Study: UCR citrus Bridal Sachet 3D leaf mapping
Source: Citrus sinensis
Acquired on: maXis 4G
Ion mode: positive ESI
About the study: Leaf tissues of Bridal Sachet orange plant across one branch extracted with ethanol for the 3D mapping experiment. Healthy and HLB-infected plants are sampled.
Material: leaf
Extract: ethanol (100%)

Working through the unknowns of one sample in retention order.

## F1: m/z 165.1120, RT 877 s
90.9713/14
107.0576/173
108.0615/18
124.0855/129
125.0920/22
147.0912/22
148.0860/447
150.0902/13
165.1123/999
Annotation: Likely formula C8H12N4 ([M+H]+, ion C8H13N4+).
Peaks:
  165.1123 = C8H13N4+ (precursor)
  148.0860 = C8H10N3+
  124.0855 = C6H10N3+
Possible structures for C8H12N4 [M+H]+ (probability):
  0.12 N'-(5,6-dimethylpyrazin-2-yl)ethanimidamide, CC(N)=Nc1cnc(C)c(C)n1
  0.05 N'-(4-hydrazinylphenyl)ethanimidamide, CC(N)=Nc1ccc(NN)cc1
  0.03 N'-(3-hydrazinylphenyl)ethanimidamide, CC(N)=Nc1cccc(NN)c1
  0.80 something else

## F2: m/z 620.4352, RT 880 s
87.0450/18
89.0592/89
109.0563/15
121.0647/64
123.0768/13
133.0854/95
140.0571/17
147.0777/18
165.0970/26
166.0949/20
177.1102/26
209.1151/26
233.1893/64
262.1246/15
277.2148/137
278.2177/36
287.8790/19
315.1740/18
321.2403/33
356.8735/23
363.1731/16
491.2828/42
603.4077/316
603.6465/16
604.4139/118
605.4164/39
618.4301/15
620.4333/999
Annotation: [M+NH4]+ of C32H58O10; best candidate, uncertain: Igepal CA, CC(C)(C)CC(C)(C)c1ccc(OCCOCCOCCOCCOCCOCCOCCOCCOCCO)cc1. Likely class: Benzene and substituted derivatives.
Peaks:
  620.4333 = C32H62NO10+ (precursor)
  603.4077 = C32H59O10+
  491.2828 = C24H43O10+
  321.2403 = C20H33O3+
  315.1740 = C23H23O+
  277.2148 = C18H29O2+
  262.1246 = C11H20NO6+
  233.1893 = C16H25O+
  209.1151 = C12H17O3+
  177.1102 = C8H17O4+
  133.0854 = C6H13O3+
  121.0647 = C8H9O+
  89.0592 = C4H9O2+
  87.0450 = C4H7O2+
Possible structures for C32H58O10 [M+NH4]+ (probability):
  0.56 Igepal CA, CC(C)(C)CC(C)(C)c1ccc(OCCOCCOCCOCCOCCOCCOCCOCCOCCO)cc1
  0.13 CCCCCCCCc1ccc(OCCOCCOCCOCCOCCOCCOCCOCCOCCO)cc1
  0.31 something else

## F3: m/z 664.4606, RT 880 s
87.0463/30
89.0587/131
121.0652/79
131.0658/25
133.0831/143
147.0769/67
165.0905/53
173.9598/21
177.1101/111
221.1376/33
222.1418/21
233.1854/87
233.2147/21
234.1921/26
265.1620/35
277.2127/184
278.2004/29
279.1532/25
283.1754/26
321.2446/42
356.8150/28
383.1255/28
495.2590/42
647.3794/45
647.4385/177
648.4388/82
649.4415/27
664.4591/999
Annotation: Ion formula probably C34H66NO11+. Likely class: Phenol ethers.
Peaks:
  664.4591 = C34H66NO11+ (precursor)
  277.2127 = C18H29O2+
  265.1620 = C12H25O6+
  221.1376 = C10H21O5+
  177.1101 = C8H17O4+
  165.0905 = C10H13O2+
  121.0652 = C8H9O+
  89.0587 = C4H9O2+

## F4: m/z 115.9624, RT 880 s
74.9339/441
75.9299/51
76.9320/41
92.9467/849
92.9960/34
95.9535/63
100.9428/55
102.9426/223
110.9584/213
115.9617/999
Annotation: Reads as inorganic or metal-containing ion.

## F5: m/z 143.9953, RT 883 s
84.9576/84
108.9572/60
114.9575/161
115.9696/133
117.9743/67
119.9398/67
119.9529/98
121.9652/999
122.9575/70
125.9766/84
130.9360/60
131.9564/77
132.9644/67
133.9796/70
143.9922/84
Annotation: Reads as inorganic or metal-containing ion. A better scan would help confirm this.

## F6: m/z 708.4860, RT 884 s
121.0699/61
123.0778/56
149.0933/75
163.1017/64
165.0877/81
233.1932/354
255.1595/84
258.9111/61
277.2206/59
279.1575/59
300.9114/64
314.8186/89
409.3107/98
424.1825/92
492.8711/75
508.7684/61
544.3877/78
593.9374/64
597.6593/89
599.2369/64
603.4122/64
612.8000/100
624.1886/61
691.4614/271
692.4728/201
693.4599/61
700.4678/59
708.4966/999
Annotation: Ion formula C36H70NO12+; adduct and structure open. A better scan would help confirm this.

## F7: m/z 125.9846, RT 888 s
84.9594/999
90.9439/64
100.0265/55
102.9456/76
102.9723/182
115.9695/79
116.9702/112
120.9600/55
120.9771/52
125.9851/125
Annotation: Probably not a sample metabolite as such: calcium adduct ion, CaC3H4NO2+.

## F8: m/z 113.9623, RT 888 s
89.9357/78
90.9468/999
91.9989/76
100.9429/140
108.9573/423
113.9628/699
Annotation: Probably not a sample metabolite as such: iron adduct ion, FeC2H4NO+. A better scan would help confirm this.

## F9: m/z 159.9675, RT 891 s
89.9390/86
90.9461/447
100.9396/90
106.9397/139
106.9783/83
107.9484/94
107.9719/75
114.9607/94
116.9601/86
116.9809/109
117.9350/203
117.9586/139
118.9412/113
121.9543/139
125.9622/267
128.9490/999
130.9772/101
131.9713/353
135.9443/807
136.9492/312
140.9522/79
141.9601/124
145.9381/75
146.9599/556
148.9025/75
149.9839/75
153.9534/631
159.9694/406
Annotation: Reads as inorganic or metal-containing ion.

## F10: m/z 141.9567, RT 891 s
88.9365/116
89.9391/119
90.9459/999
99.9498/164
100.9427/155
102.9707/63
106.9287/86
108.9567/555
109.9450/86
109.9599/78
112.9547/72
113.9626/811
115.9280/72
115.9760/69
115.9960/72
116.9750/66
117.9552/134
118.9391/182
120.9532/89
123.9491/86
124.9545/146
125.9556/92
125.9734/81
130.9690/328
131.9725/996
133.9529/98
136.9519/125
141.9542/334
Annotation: Reads as inorganic or metal-containing ion.

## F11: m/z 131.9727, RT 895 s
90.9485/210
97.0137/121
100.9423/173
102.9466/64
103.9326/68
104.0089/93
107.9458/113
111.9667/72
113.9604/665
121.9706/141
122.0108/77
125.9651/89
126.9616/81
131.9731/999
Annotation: Reads as inorganic or metal-containing ion. A better scan would help confirm this.

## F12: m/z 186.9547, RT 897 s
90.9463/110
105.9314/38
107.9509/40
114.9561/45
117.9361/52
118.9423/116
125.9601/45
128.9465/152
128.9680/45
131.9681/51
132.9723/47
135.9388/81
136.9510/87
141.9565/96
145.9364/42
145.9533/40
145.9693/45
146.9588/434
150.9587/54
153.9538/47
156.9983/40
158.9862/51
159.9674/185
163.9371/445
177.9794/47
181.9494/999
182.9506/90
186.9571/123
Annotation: Reads as inorganic or metal-containing ion.
